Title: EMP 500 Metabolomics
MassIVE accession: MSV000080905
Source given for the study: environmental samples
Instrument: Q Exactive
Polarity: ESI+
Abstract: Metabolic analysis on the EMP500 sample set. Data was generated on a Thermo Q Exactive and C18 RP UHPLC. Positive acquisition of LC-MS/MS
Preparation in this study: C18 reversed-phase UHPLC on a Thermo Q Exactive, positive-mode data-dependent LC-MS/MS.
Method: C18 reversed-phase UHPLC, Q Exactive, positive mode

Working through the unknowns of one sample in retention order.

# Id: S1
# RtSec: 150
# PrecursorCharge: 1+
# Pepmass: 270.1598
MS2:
(70.0655;8) = C4H8N+
(71.0496;3)
(72.0810;6) = C4H10N+
(79.0545;3)
(81.0701;5) = C6H9+
(86.0966;26) = C5H12N+
(88.0759;100) = C4H10NO+
(88.1122;6) = C5H14N+
(94.0654;2)
(95.0857;5) = C7H11+
(105.0698;3)
(109.1013;3)
(130.0652;10) = C9H8N+
(133.1010;3)
(157.0763;55) = C10H9N2+
(169.0762;14) = C11H9N2+
(183.0919;5) = C12H11N2+ (C4H9NO lost)
(183.1494;3)
(210.1855;39)
(225.1389;25) = C15H17N2+ (CH3NO lost)
(227.2118;7)
(229.0745;5)
(242.1654;89) = C15H20N3+ (CO lost)
(243.1696;7)
(270.1602;51) = C16H20N3O+ (precursor)
//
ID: Tentative composition C16H20N3O+. This scan alone may not settle the call.

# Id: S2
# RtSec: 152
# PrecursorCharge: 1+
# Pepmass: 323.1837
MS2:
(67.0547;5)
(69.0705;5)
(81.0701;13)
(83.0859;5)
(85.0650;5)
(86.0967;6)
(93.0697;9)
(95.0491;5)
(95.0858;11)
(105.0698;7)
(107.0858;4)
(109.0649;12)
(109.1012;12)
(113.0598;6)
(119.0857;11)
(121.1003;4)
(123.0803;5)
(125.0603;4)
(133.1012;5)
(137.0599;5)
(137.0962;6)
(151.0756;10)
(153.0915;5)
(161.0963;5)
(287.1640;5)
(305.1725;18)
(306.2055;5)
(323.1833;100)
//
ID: Losses from the precursor: H2O to 305.1725, 2 H2O to 287.1640. By mass alone: 133.1012 C10H13+, 125.0603 C7H9O2+, 119.0857 C9H11+, 109.1012 C8H13+, 107.0858 C8H11+, 105.0698 C8H9+, 95.0858 C7H11+, 93.0697 C7H9+, 86.0967 C5H12N+, 83.0859 C6H11+, 81.0701 C6H9+, 69.0705 C5H9+, 67.0547 C5H7+. Commonly read as 86.0967 (leucine or isoleucine immonium), though other structures fit.

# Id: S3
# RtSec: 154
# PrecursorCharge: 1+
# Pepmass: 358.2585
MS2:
(62.0605;5) = C2H8NO+
(72.0810;3)
(81.0700;7) = C6H9+
(84.0811;2)
(86.0966;7) = C5H12N+
(95.0856;3)
(101.0234;6) = C4H5O3+
(102.0915;100) = C5H12NO+
(103.0947;2)
(109.0652;2)
(123.1170;18) = C9H15+
(128.1070;5) = C7H14NO+
(143.0821;2)
(175.0967;2)
(184.1700;2)
(211.1449;4)
(317.1737;2)
(358.2595;39) = C19H36NO5+ (precursor)
//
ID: Tentative composition C19H36NO5+.
Chance of each structure for C19H35NO5 [M+H]+: CCCCOC(=O)CCC(=O)OC1CC(C)(C)N(CCO)C(C)(C)C1 (in silico): 0.12 | something else: 0.88

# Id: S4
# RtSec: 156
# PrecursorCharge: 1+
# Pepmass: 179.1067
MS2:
(56.9653;100)
(58.0656;8)
(71.0496;8) = C4H7O+
(73.0287;58) = C3H5O2+
(79.0545;10) = C6H7+
(81.0700;11) = C6H9+ (C5H6O2 lost)
(91.0544;50) = C7H7+ (C4H8O2 lost)
(93.0700;12) = C7H9+ (C4H6O2 lost)
(95.0490;11) = C6H7O+ (C5H8O lost)
(95.0857;10) = C7H11+ (C4H4O2 lost)
(97.9915;41)
(105.0700;61) = C8H9+ (C3H6O2 lost)
(116.0019;10)
(119.0492;63) = C8H7O+ (C3H8O lost)
(119.0857;46) = C9H11+ (C2H4O2 lost)
(120.0528;9)
(121.0651;34) = C8H9O+ (C3H6O lost)
(121.1014;30) = C9H13+ (C2H2O2 lost)
(128.9514;7)
(133.1014;45) = C10H13+ (CH2O2 lost)
(137.0601;14) = C8H9O2+ (C3H6 lost)
(137.0964;24) = C9H13O+ (C2H2O lost)
(147.0441;26)
(151.1122;8) = C10H15O+ (CO lost)
(155.9753;10)
(161.0602;14)
(161.0962;38) = C11H13O+ (H2O lost)
(179.1061;51) = C11H15O2+ (precursor)
//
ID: Composition C11H15O2+; not identified further.

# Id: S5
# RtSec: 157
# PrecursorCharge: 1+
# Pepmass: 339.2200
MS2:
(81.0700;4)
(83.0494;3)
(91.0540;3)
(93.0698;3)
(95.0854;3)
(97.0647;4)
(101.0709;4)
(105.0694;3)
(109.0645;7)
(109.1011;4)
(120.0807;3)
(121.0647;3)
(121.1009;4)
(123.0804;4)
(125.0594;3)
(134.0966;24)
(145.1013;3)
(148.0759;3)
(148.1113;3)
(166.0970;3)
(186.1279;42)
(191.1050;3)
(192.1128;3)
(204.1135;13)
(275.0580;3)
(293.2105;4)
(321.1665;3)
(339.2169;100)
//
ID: By mass alone: 166.0970 C8H12N3O+, 145.1013 C11H13+, 134.0966 C9H12N+, 121.1009 C9H13+, 120.0807 C8H10N+, 109.1011 C8H13+, 105.0694 C8H9+, 101.0709 C4H9N2O+, 95.0854 C7H11+, 93.0698 C7H9+, 91.0540 C7H7+, 81.0700 C6H9+.

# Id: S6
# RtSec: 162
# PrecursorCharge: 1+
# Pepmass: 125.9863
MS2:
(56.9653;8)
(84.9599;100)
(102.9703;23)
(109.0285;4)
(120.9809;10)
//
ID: Probably not a sample metabolite as such: calcium adduct ion, CaC3H4NO2+.

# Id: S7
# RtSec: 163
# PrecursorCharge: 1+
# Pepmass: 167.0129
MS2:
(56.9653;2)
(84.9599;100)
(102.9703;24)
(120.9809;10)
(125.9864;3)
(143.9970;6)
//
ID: Reads as inorganic or metal-containing ion.

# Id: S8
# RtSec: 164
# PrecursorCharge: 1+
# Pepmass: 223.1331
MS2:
(57.0704;8) = C4H9+
(73.0287;10) = C3H5O2+
(81.0700;8) = C6H9+
(91.0543;6) = C7H7+
(93.0700;9) = C7H9+
(95.0492;9) = C6H7O+
(95.0855;11) = C7H11+
(105.0699;7) = C8H9+
(107.0857;14) = C8H11+
(109.1012;6) = C8H13+
(113.9638;9)
(121.1011;13) = C9H13+
(123.0804;6) = C8H11O+
(125.0598;29) = C7H9O2+ (C6H10O lost)
(135.1169;11) = C10H15+ (C3H4O3 lost)
(137.0603;10) = C8H9O2+ (C5H10O lost)
(141.9587;12)
(145.1013;14) = C11H13+ (C2H6O3 lost)
(147.1170;6) = C11H15+ (C2H4O3 lost)
(155.9751;17)
(159.1168;6) = C12H15+ (CH2O2 + H2O lost)
(159.9691;7)
(163.1120;100) = C11H15O+ (C2H4O2 lost)
(167.0704;69) = C9H11O3+ (C4H8 lost)
(177.9567;11)
(200.9719;11)
(205.1222;14) = C13H17O2+ (H2O lost)
(223.1324;23) = C13H19O3+ (precursor)
//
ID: Ion C13H19O3+, likely [M+H]+ of C13H18O3; structure open.

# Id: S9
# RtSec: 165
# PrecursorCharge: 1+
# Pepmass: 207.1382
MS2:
(69.0339;7) = C4H5O+
(71.0495;50) = C4H7O+
(81.0700;7) = C6H9+
(84.9599;100)
(91.0544;4) = C7H7+
(95.0492;5) = C6H7O+
(102.9703;21)
(105.0703;7) = C8H9+
(107.0856;7) = C8H11+
(109.0648;14) = C7H9O+ (C6H10O lost)
(109.1012;4) = C8H13+ (C5H6O2 lost)
(119.0857;9) = C9H11+ (C4H8O2 lost)
(120.9807;7)
(121.1013;7) = C9H13+ (C4H6O2 lost)
(123.0806;12) = C8H11O+ (C5H8O lost)
(125.9864;17)
(133.1011;4) = C10H13+ (C3H6O2 lost)
(137.0963;98) = C9H13O+ (C4H6O lost)
(143.9971;39)
(147.0807;4) = C10H11O+ (C3H8O lost)
(147.1171;15) = C11H15+ (C2H4O2 lost)
(149.0965;19) = C10H13O+ (C3H6O lost)
(161.1329;4) = C12H17+ (CH2O2 lost)
(162.0075;5)
(165.1276;11) = C11H17O+ (C2H2O lost)
(171.1172;5) = C13H15+ (2 H2O lost)
(189.1274;8) = C13H17O+ (H2O lost)
(207.1381;25) = C13H19O2+ (precursor)
//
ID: Composition C13H19O2+; not identified further.

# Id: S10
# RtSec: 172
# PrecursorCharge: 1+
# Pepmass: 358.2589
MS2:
(55.0547;12) = C4H7+
(59.0608;26)
(60.0449;13) = C2H6NO+
(67.0546;23) = C5H7+
(69.0338;39) = C4H5O+
(69.0703;13) = C5H9+
(81.0703;43) = C6H9+
(83.0495;23) = C5H7O+
(83.0859;12) = C6H11+
(86.0966;54) = C5H12N+
(91.0543;12) = C7H7+
(93.0699;27) = C7H9+
(95.0856;37) = C7H11+
(101.0709;100)
(105.0701;23) = C8H9+
(107.0855;26) = C8H11+
(109.0648;28) = C7H9O+
(109.1012;26) = C8H13+
(119.0856;22) = C9H11+
(121.1012;30) = C9H13+
(123.0804;13) = C8H11O+
(125.0961;26) = C8H13O+
(131.0854;21) = C10H11+
(134.0450;13) = C4H8NO4+
(137.0963;22) = C9H13O+
(198.1491;13) = C11H20NO2+
(198.1858;13) = C12H24NO+
(295.1893;24) = C17H27O4+ (C2H9NO lost)
//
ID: Tentative composition C19H36NO5+.

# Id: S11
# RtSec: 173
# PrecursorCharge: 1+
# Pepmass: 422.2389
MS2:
(67.0547;9) = C5H7+
(69.0339;100) = C4H5O+
(69.0703;9) = C5H9+
(79.0544;11) = C6H7+
(81.0701;25) = C6H9+
(83.0494;46) = C5H7O+
(87.0442;97) = C4H7O2+
(89.0599;36) = C4H9O2+
(93.0700;31) = C7H9+
(95.0859;15) = C7H11+
(97.0651;13) = C6H9O+
(101.0597;31) = C5H9O2+
(105.0702;23) = C8H9+
(107.0856;13) = C8H11+
(109.0649;13) = C7H9O+
(109.1018;21) = C8H13+
(119.0853;14) = C9H11+
(121.0650;27) = C8H9O+
(121.1014;23) = C9H13+
(133.0862;22) = C6H13O3+
(137.0963;9) = C9H13O+
(155.0708;27) = C8H11O3+
(169.0863;26) = C9H13O3+
(173.0815;47) = C8H13O4+
(187.0965;12) = C9H15O4+
(229.1437;24) = C12H21O4+
(269.1749;10) = C15H25O4+
(273.1331;11) = C13H21O6+
//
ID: Tentative composition C19H36NO9+.

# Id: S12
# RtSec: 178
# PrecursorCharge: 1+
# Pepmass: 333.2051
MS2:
(67.0546;54) = C5H7+
(69.0703;26) = C5H9+
(71.0495;21) = C4H7O+
(79.0543;23) = C6H7+
(81.0701;100) = C6H9+
(83.0856;23) = C6H11+
(91.0544;24) = C7H7+
(93.0700;37) = C7H9+
(95.0856;97) = C7H11+
(97.1014;17) = C7H13+
(105.0700;20) = C8H9+
(107.0856;34) = C8H11+
(109.1013;64) = C8H13+
(119.0858;30) = C9H11+
(121.1012;32) = C9H13+
(123.0807;16) = C8H11O+
(123.1169;40) = C9H15+
(131.0856;24) = C10H11+
(133.1013;29) = C10H13+
(135.1171;25) = C10H15+
(137.1328;17) = C10H17+
(145.1014;21) = C11H13+
(147.1170;26) = C11H15+
(161.1333;17) = C12H17+
(261.2212;26)
(275.1617;50) = C15H24NaO3+ (C3H6O lost)
(279.2317;58)
(333.2051;62) = C18H30NaO4+ (precursor)
//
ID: Ion C18H30NaO4+, likely [M+Na]+ of C18H30O4; structure open.

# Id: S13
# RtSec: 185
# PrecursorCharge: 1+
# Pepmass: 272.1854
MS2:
(57.0705;24) = C4H9+
(67.0547;16) = C5H7+
(69.0339;34) = C4H5O+
(69.0702;28) = C5H9+
(79.0546;16) = C6H7+
(81.0701;66) = C6H9+
(83.0493;15) = C5H7O+
(93.0700;43) = C7H9+
(95.0857;58) = C7H11+
(97.0649;12) = C6H9O+
(107.0856;26) = C8H11+
(109.1013;37) = C8H13+
(119.0859;29) = C9H11+
(121.1013;29) = C9H13+
(123.1172;11) = C9H15+
(125.0967;14) = C8H13O+
(131.0856;12) = C10H11+
(133.1013;16) = C10H13+
(137.0599;100) = C8H9O2+
(157.0975;24)
(159.1170;29) = C12H15+
(161.1324;11) = C12H17+
(171.1170;13) = C13H15+
(173.0964;14) = C12H13O+ (C2H13NO3 lost)
(175.1123;15) = C12H15O+ (C2H11NO3 lost)
(213.1122;13) = C11H17O4+ (C3H9N lost)
(221.1175;36)
(237.1862;12)
//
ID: Tentative composition C14H26NO4+.

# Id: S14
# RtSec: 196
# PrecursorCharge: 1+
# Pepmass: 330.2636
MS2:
(67.0546;35) = C5H7+
(69.0703;24) = C5H9+
(71.0495;34) = C4H7O+
(79.0544;22) = C6H7+
(81.0701;42) = C6H9+
(83.0494;20) = C5H7O+
(83.0857;21) = C6H11+
(93.0699;30) = C7H9+
(95.0856;49) = C7H11+
(97.0649;20) = C6H9O+
(107.0858;25) = C8H11+
(109.0649;39) = C7H9O+
(109.1013;35) = C8H13+
(119.0857;25) = C9H11+
(121.1013;35) = C9H13+
(123.0805;65) = C8H11O+
(133.1012;23) = C10H13+
(137.0961;23) = C9H13O+
(139.1118;30) = C9H15O+
(145.1014;22) = C11H13+
(151.1118;21) = C10H15O+
(157.1225;28) = C9H17O2+
(159.1175;20) = C12H15+
(163.1119;30) = C11H15O+
(231.1744;23) = C16H23O+ (C2H13NO3 lost)
(249.1850;100) = C16H25O2+ (C2H11NO2 lost)
(267.1955;21) = C16H27O3+ (C2H9NO lost)
(293.2116;31)
//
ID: Tentative composition C18H36NO4+.

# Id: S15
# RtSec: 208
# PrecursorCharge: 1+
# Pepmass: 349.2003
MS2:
(55.0548;24) = C4H7+
(57.0340;7) = C3H5O+
(57.0704;7) = C4H9+
(67.0546;10) = C5H7+
(69.0703;10) = C5H9+
(71.0494;6) = C4H7O+
(73.0652;10) = C4H9O+
(79.0545;6) = C6H7+
(81.0701;23) = C6H9+
(83.0493;54) = C5H7O+
(83.0857;9) = C6H11+
(93.0699;9) = C7H9+
(95.0856;21) = C7H11+
(97.0648;11) = C6H9O+
(99.0805;6) = C6H11O+
(101.0598;43) = C5H9O2+
(105.0698;7) = C8H9+
(107.0857;11) = C8H11+
(109.1014;11) = C8H13+
(113.0597;43) = C6H9O2+
(115.0755;100) = C6H11O2+
(121.1011;6) = C9H13+
(123.1169;7) = C9H15+
(131.0859;8) = C10H11+
(133.0861;12)
(145.1015;6) = C11H13+
(183.1017;6) = C10H15O3+
(349.1994;55) = C20H29O5+ (precursor)
//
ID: Ion C20H29O5+, likely [M+H]+ of C20H28O5; structure open. This scan alone may not settle the call.

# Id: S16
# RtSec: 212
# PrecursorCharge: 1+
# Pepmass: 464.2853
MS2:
(55.0549;7) = C4H7+
(59.0610;6)
(81.0703;6) = C6H9+
(83.0493;100) = C5H7O+
(84.0530;2)
(89.0599;2)
(93.0704;2)
(95.0860;6) = C7H11+
(97.0653;3)
(101.0598;66) = C5H9O2+
(102.0917;6)
(105.0702;2)
(107.0857;3)
(109.1017;3)
(119.0705;7) = C5H11O3+
(119.0860;2)
(121.1017;3)
(123.1170;6) = C9H15+
(133.0652;2)
(135.0807;2)
(155.1070;3)
(183.1020;28) = C10H15O3+
(201.1124;28) = C10H17O4+
(219.1221;11) = C10H19O5+
(301.1659;9) = C15H25O6+
(319.1761;5) = C15H27O7+
(334.7291;3)
(464.2872;3) = C22H42NO9+ (precursor)
//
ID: Ion C22H42NO9+, likely [M+NH4]+ of C22H38O9; structure open.

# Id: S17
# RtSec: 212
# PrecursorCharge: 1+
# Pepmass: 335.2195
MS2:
(67.0546;7) = C5H7+
(69.0702;4) = C5H9+
(79.0545;6) = C6H7+
(81.0701;12) = C6H9+
(83.0856;6) = C6H11+
(91.0541;5) = C7H7+
(93.0699;8) = C7H9+
(95.0857;9) = C7H11+
(97.0649;5) = C6H9O+
(105.0699;6) = C8H9+
(107.0856;7) = C8H11+
(109.0650;4) = C7H9O+
(109.1014;5) = C8H13+
(111.0805;5) = C7H11O+
(119.0856;6) = C9H11+
(121.1010;4) = C9H13+
(123.0802;3) = C8H11O+
(131.0853;5) = C10H11+
(133.1015;5) = C10H13+
(135.1170;3) = C10H15+
(145.1014;5) = C11H13+
(147.0803;4) = C10H11O+
(147.1168;4) = C11H15+
(149.0960;3) = C10H13O+
(151.1117;4) = C10H15O+
(299.2000;4)
(317.2108;5) = C18H30NaO3+ (H2O lost)
(335.2192;100) = C18H32NaO4+ (precursor)
//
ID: Tentative composition C18H32NaO4+.

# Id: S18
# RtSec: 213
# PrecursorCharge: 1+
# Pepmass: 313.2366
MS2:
(55.0548;28) = C4H7+
(67.0546;51) = C5H7+
(69.0703;39) = C5H9+
(79.0545;42) = C6H7+
(81.0701;95) = C6H9+
(83.0858;47) = C6H11+
(91.0542;23) = C7H7+
(93.0700;66) = C7H9+
(95.0857;91) = C7H11+
(97.1012;25) = C7H13+
(105.0700;25) = C8H9+
(107.0857;51) = C8H11+
(109.1013;59) = C8H13+
(111.0805;22) = C7H11O+
(119.0856;32) = C9H11+
(121.1013;100) = C9H13+
(123.0807;23) = C8H11O+
(123.1170;30) = C9H15+
(125.0963;22) = C8H13O+
(133.1013;37) = C10H13+
(135.1170;71) = C10H15+
(139.1121;27) = C9H15O+
(147.1169;30) = C11H15+
(149.1327;31) = C11H17+
(161.1331;22) = C12H17+
(259.2053;29) = C18H27O+ (3 H2O lost)
(277.2161;95) = C18H29O2+ (2 H2O lost)
(295.2265;64) = C18H31O3+ (H2O lost)
//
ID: Tentatively the lipid FA 18:1;O3 (C18H34O5, [M+H-H2O]+).

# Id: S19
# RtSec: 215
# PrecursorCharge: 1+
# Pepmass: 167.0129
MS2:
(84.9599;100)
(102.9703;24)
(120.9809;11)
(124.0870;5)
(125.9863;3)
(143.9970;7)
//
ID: Reads as inorganic or metal-containing ion.
